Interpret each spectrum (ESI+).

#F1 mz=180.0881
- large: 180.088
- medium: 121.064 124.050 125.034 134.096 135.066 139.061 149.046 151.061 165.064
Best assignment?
The ion is C7H10N5O+. Estimated probability 0.99. It comes off at 183 s.
Peak assignments: 124.050 C5H6N3O+ loss of C2H4N2; 135.066 C6H7N4+ loss of CH3NO; 139.061 C5H7N4O+ loss of C2H3N; 149.046 C6H5N4O+ loss of CH5N; 151.061 C6H7N4O+ loss of CH3N; 165.064 C6H7N5O+•; 180.088 C7H10N5O+ precursor

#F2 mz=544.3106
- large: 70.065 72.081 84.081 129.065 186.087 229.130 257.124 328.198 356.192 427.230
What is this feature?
Tentative composition C23H42N7O8+. Estimated probability 0.54. It comes off at 214 s.
Peak assignments: 70.065 C4H8N+; 72.081 C4H10N+; 84.081 C5H10N+; 129.065 C5H9N2O2+; 186.087 C7H12N3O3+; 229.130 C9H17N4O3+; 257.124 C10H17N4O4+; 328.198 C14H26N5O4+; 356.192 C15H26N5O5+

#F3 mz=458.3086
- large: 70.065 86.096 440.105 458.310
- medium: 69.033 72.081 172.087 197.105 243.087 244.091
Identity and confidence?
Ion C20H40N7O5+, likely [M+H]+ of C20H39N7O5; structure open. A better scan would help confirm this. Estimated probability 0.82. It comes off at 216 s.
Peak assignments: 69.033 C4H5O+; 70.065 C4H8N+; 72.081 C4H10N+; 86.096 C5H12N+; 172.087 C10H10N3+; 197.105 C10H15NO3+•; 243.087 C12H11N4O2+; 244.091 C7H12N6O4+•; 458.310 C20H40N7O5+ precursor

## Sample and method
Sample origin: Mus musculus
Mass spectrometer: Q Exactive
Genotype: wild type
Material: liver
Extract: 70% methanol
Dataset: BAAT knockout mouse metabolome
Keywords: Mouse, bile acid, BAAT
